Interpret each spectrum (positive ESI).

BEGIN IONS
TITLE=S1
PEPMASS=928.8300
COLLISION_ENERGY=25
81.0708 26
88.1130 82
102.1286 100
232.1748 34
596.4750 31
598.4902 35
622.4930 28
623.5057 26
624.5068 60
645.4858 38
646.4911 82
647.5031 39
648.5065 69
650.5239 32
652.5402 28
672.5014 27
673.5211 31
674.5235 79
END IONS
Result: Ion formula probably C59H108NO6+. The selected precursor is its M+2 isotope peak. The spectrum may be mixed. Eluted at 16.3 min.

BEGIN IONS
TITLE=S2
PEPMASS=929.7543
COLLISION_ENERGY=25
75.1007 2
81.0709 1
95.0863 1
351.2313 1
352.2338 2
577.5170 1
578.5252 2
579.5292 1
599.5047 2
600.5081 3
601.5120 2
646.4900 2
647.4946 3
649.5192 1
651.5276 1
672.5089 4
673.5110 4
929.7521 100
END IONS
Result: Ion formula probably C59H100NaO6+. The selected precursor is its M+2 isotope peak. The spectrum may be mixed. Eluted at 16.5 min.

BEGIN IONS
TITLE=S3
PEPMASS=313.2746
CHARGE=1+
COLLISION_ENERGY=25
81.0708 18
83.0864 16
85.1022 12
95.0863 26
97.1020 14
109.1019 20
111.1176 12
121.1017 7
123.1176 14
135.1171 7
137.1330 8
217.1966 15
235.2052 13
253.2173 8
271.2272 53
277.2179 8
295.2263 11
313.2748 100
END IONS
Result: Composition C19H37O3+; not identified further. May be an in-source fragment. Confidence 0.99. Eluted at 16.4 min.

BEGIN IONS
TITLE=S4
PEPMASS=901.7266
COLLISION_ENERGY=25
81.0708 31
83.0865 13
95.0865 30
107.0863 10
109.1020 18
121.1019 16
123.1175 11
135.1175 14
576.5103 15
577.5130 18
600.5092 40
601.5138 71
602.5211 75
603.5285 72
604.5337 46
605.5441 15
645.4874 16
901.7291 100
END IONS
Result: C57H98NaO6+; most likely C57H98O6 as [M+Na]+. No structure assigned. The spectrum may be mixed. Eluted at 16.6 min.

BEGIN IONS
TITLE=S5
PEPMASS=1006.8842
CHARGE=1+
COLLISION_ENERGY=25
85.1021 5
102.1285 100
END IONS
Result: Ion formula probably C65H116NO6+. Confidence 0.79. Eluted at 16.4 min.

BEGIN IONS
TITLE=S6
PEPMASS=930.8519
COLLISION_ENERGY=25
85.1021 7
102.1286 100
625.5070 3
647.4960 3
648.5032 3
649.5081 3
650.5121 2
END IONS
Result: Ion formula probably C59H112NO6+. Confidence 0.83. The spectrum may be mixed. Eluted at 16.4 min.

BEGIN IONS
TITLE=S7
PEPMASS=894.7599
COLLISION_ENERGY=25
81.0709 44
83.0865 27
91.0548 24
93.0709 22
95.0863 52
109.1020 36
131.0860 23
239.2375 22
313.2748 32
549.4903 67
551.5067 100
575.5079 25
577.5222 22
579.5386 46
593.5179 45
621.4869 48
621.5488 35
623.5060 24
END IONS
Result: C57H100NO6+; most likely C57H96O6 as [M+NH4]+. No structure assigned. Likely class: Glycerolipids. A better scan would help confirm this. Confidence 0.91. Eluted at 16.4 min.

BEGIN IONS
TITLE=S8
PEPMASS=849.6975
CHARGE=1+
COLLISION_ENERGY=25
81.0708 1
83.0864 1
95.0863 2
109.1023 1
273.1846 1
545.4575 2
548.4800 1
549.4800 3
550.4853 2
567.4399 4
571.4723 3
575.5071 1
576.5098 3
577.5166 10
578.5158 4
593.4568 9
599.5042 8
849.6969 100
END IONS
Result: Composition C53H94NaO6+; not identified further. Confidence 0.95. Eluted at 16.4 min.

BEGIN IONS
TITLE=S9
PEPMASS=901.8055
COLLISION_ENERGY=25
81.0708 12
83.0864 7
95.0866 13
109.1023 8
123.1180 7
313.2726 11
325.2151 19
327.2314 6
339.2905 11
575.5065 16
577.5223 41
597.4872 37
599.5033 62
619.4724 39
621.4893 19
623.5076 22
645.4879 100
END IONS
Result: Composition C57H106NO6+; not identified further. The selected precursor is its M+1 isotope peak. The spectrum may be mixed. Eluted at 16.5 min.

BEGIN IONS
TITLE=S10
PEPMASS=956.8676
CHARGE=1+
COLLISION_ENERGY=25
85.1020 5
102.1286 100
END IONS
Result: Ion formula probably C61H114NO6+. Confidence 0.87. Eluted at 16.5 min.

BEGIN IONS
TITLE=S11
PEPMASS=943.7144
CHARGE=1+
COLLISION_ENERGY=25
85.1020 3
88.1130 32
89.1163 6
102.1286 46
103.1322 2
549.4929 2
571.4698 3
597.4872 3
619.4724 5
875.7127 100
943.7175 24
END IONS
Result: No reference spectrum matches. Formula: undetermined. Small ions: 102.1286 C6H16N+, 88.1130 C5H14N+. Eluted at 16.3 min.

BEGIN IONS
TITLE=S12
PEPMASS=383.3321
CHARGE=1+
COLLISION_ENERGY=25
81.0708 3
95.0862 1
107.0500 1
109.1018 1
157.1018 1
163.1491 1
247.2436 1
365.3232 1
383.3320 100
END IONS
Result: Tentatively 3,5-cholestadien-7-one, CC(C)CCCC(C)C1CCC2C3C(=O)C=C4C=CCCC4(C)C3CCC12C (C27H42O, [M+H]+). Confidence 0.51. Eluted at 16.4 min.
Candidates, with the chance of each: 0.51 3,5-cholestadien-7-one, CC(C)CCCC(C)C1CCC2C3C(=O)C=C4C=CCCC4(C)C3CCC12C as [M+H]+ | 0.13 CC(C)CCCC(C)C1CCC2C3=CC=C4CC(=O)CCC4(C)C3CCC21C as [M+H]+ | 0.04 7-Oxocholesterol, CC(C)CCCC(C)C1CCC2C3C(=O)C=C4CC(O)CCC4(C)C3CCC12C as [M+H-H2O]+ | 0.04 CC(C)CCCC(C)C1CCC2C3C(C=O)=C4C=CCCC4(C)C3CCC12C as [M+H]+ | 0.28 something else

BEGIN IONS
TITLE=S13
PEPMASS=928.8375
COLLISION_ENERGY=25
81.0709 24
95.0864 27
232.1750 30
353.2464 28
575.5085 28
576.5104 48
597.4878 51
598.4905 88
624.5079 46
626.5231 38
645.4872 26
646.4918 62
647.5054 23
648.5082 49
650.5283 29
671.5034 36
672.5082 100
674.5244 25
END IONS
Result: Ion formula probably C59H110NO6+. The spectrum may be mixed. Eluted at 16.5 min.

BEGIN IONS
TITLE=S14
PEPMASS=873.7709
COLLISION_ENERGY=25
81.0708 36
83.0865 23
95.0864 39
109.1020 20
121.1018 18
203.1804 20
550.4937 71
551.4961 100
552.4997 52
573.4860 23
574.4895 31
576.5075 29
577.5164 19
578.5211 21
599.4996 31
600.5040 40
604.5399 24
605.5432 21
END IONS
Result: Ion formula probably C54H101N2O6+. Another ion of the same compound would help confirm this. Confidence 0.62. Eluted at 16.4 min.

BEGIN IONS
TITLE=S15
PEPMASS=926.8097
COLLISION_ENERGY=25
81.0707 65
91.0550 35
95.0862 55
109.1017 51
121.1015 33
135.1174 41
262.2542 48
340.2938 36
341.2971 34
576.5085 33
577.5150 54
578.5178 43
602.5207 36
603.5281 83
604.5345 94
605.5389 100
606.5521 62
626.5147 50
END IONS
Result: Ion formula probably C59H106NO6+. The selected precursor is its M+2 isotope peak. Confidence 0.81. Eluted at 16.5 min.

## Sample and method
Species: Mus musculus
Mass spectrometer: Thermo Q Exactive Plus Orbitrap
Sample metadata: time: 16 weeks; method: positive mode, reversed phase C18; material: liver; genotype: LBP overexpression knock-in (LBP KI/KI); treatment: high-fat diet; chromatography: Reversed phase; ACQUITY UPLC CSH C18 (100 x 2.1mm,1.7um)
Data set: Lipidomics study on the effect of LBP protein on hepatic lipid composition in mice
